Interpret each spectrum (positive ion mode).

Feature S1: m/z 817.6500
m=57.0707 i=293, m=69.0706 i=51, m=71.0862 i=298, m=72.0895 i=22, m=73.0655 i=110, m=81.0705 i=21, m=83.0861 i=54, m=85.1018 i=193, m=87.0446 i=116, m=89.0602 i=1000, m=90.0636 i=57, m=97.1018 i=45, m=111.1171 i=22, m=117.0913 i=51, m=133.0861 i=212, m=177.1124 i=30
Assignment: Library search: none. Formula: undetermined. By mass alone: 117.0913 C6H13O2+, 89.0602 C4H9O2+, 87.0446 C4H7O2+, 85.1018 C6H13+, 83.0861 C6H11+, 73.0655 C4H9O+, 71.0862 C5H11+, 69.0706 C5H9+, 57.0707 C4H9+. Often a marker: 89.0602 (polyethylene glycol unit); isomers are possible. Retention 516 s.

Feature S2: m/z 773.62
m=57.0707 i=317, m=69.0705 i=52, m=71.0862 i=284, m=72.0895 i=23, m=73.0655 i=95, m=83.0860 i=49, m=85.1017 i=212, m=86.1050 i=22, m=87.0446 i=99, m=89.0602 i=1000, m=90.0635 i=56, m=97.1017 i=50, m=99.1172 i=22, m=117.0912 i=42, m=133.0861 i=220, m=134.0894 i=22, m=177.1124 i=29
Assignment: Best ion formula, uncertain: C40H86NO12+. The selected precursor is its M+1 isotope peak. Confidence 0.72. Retention 517 s.

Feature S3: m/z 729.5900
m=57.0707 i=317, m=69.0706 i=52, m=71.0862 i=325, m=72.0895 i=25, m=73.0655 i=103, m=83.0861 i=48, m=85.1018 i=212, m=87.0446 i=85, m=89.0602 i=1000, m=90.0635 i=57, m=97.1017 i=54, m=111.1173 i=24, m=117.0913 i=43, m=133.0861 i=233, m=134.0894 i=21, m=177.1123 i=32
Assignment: Tentatively CCCCCCCCCCCCCCCCCCOCCOCCOCCOCCOCCOCCOCCOCCOCCOCCO or a related isomer (C38H78O11, [M+NH4]+). Likely class: Organooxygen compounds. The selected precursor is its M+1 isotope peak. Confidence 0.57. Retention 518 s.

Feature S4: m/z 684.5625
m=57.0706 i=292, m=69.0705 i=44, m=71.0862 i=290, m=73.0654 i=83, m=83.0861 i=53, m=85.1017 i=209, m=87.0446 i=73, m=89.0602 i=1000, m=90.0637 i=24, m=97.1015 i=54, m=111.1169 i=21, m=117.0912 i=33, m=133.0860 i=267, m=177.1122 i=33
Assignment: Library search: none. Formula: undetermined. By mass alone: 97.1015 C7H13+, 89.0602 C4H9O2+, 87.0446 C4H7O2+, 85.1017 C6H13+, 83.0861 C6H11+, 73.0654 C4H9O+, 71.0862 C5H11+, 57.0706 C4H9+. Often a marker: 89.0602 (polyethylene glycol unit); isomers are possible. Retention 518 s.

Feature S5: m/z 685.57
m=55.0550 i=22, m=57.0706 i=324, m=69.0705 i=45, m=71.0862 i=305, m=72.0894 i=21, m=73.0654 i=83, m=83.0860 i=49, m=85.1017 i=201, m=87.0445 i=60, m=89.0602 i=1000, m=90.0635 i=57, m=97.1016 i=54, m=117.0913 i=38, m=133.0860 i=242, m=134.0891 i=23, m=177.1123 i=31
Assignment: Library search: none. Formula: undetermined. By mass alone: 97.1016 C7H13+, 89.0602 C4H9O2+, 87.0445 C4H7O2+, 85.1017 C6H13+, 73.0654 C4H9O+, 71.0862 C5H11+, 57.0706 C4H9+. Often a marker: 89.0602 (polyethylene glycol unit); isomers are possible. Retention 518 s.

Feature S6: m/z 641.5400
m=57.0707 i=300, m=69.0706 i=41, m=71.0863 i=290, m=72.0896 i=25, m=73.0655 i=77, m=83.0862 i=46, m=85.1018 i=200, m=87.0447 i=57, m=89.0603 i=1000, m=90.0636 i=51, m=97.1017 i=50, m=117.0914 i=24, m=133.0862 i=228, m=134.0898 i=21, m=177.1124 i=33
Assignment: Tentatively CCCCCCCCCCCCCCCCCCOCCOCCOCCOCCOCCOCCOCCOCCO or a related isomer (C34H70O9, [M+NH4]+). Likely class: Organooxygen compounds. The selected precursor is its M+1 isotope peak. Confidence 0.53. Retention 519 s.

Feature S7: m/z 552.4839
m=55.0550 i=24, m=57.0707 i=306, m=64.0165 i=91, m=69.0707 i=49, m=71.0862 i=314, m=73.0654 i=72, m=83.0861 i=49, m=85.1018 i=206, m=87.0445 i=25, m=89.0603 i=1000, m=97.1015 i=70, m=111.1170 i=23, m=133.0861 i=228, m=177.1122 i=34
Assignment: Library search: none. Formula: undetermined. By mass alone: 97.1015 C7H13+, 89.0603 C4H9O2+, 85.1018 C6H13+, 73.0654 C4H9O+, 71.0862 C5H11+, 57.0707 C4H9+. Often a marker: 89.0603 (polyethylene glycol unit); isomers are possible. Retention 521 s.

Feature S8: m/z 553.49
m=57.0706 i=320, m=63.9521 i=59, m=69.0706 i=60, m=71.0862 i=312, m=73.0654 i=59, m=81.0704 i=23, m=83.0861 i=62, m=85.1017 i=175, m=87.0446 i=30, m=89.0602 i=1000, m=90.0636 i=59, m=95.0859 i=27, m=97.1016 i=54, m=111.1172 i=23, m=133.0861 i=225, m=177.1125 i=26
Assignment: Best ion formula, uncertain: C30H66NO7+. The selected precursor is its M+1 isotope peak. Confidence 0.62. Retention 521 s.

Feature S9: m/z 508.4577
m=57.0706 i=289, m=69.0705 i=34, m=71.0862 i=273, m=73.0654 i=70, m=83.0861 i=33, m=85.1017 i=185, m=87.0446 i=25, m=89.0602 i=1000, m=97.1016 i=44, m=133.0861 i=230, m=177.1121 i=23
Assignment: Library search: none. Formula: undetermined. By mass alone: 89.0602 C4H9O2+, 85.1017 C6H13+, 73.0654 C4H9O+, 71.0862 C5H11+, 57.0706 C4H9+. Often a marker: 89.0602 (polyethylene glycol unit); isomers are possible. Retention 521 s.

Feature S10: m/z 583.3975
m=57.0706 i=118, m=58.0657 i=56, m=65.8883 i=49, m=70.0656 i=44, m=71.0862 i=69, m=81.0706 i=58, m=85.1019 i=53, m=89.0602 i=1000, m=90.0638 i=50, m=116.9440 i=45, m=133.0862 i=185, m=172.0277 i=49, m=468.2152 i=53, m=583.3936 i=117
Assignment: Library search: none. Formula: undetermined. By mass alone: 89.0602 C4H9O2+, 85.1019 C6H13+, 81.0706 C6H9+, 71.0862 C5H11+, 58.0657 C3H8N+, 57.0706 C4H9+. Often a marker: 89.0602 (polyethylene glycol unit); isomers are possible. Retention 523 s.

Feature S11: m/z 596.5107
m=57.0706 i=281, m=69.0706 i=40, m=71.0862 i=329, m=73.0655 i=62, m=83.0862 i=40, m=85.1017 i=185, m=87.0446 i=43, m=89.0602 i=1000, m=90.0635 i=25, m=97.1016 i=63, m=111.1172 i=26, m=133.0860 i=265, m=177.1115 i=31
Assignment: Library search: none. Formula: undetermined. By mass alone: 97.1016 C7H13+, 89.0602 C4H9O2+, 85.1017 C6H13+, 73.0655 C4H9O+, 71.0862 C5H11+, 57.0706 C4H9+. Often a marker: 89.0602 (polyethylene glycol unit); isomers are possible. Retention 523 s.

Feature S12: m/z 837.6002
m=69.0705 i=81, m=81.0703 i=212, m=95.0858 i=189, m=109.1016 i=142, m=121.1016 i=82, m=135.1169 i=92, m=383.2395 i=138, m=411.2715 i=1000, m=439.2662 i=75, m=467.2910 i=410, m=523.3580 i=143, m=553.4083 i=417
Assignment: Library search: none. Formula: undetermined. By mass alone: 109.1016 C8H13+, 95.0858 C7H11+, 81.0703 C6H9+, 69.0705 C5H9+. Retention 523 s.

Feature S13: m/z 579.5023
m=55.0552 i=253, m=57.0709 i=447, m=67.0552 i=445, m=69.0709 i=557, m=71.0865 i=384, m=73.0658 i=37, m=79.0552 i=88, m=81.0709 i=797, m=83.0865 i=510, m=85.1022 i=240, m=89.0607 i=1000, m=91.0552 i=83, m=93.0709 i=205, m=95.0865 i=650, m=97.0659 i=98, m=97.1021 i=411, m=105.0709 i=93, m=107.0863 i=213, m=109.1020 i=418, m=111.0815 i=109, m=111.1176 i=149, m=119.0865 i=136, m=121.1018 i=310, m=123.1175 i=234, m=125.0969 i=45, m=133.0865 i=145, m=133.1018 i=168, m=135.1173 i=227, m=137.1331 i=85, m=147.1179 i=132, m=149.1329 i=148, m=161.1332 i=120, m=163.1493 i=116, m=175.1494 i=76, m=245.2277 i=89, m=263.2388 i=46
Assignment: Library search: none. Formula: undetermined. By mass alone: 137.1331 C10H17+, 119.0865 C9H11+, 111.1176 C8H15+, 109.1020 C8H13+, 107.0863 C8H11+, 105.0709 C8H9+, 97.1021 C7H13+, 95.0865 C7H11+, 89.0607 C4H9O2+. Often a marker: 89.0607 (polyethylene glycol unit); isomers are possible. Retention 525 s.

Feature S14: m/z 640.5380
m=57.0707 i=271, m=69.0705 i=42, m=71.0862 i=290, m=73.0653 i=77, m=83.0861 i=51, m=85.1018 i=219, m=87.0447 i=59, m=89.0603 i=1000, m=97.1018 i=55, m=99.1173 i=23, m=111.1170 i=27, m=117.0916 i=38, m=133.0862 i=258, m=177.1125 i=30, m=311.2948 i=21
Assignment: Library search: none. Formula: undetermined. By mass alone: 97.1018 C7H13+, 89.0603 C4H9O2+, 87.0447 C4H7O2+, 85.1018 C6H13+, 83.0861 C6H11+, 73.0653 C4H9O+, 71.0862 C5H11+, 57.0707 C4H9+. Often a marker: 89.0603 (polyethylene glycol unit); isomers are possible. Retention 526 s.

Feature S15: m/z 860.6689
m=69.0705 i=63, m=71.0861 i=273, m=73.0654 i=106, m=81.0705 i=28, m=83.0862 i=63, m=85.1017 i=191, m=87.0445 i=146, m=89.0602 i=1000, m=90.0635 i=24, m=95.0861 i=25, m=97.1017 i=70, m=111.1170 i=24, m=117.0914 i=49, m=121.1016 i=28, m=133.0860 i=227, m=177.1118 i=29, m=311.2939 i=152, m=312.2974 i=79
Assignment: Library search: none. Formula: undetermined. By mass alone: 97.1017 C7H13+, 89.0602 C4H9O2+, 87.0445 C4H7O2+, 85.1017 C6H13+, 83.0862 C6H11+, 73.0654 C4H9O+, 71.0861 C5H11+, 69.0705 C5H9+. Often a marker: 89.0602 (polyethylene glycol unit); isomers are possible. Retention 528 s.

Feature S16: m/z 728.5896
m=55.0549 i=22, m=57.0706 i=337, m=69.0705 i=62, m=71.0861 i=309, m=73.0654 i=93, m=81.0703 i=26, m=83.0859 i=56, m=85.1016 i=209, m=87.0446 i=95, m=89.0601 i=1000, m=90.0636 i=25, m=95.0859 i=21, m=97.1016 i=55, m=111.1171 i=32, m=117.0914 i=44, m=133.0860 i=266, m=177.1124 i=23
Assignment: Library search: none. Formula: undetermined. By mass alone: 97.1016 C7H13+, 89.0601 C4H9O2+, 87.0446 C4H7O2+, 85.1016 C6H13+, 83.0859 C6H11+, 73.0654 C4H9O+, 71.0861 C5H11+, 69.0705 C5H9+, 57.0706 C4H9+. Often a marker: 89.0601 (polyethylene glycol unit); isomers are possible. Retention 529 s.

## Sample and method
Organism: Euphorbiaceae
Instrument: Q-Exactive Plus
Preparation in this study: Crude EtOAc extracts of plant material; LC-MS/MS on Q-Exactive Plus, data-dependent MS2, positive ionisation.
Extract: ethyl acetate
Material: plant crude extract
Setting: New Caledonia
Method: Q-Exactive Plus, ddMS2, positive mode
Project: New Caledonian Euphorbiaceae part2
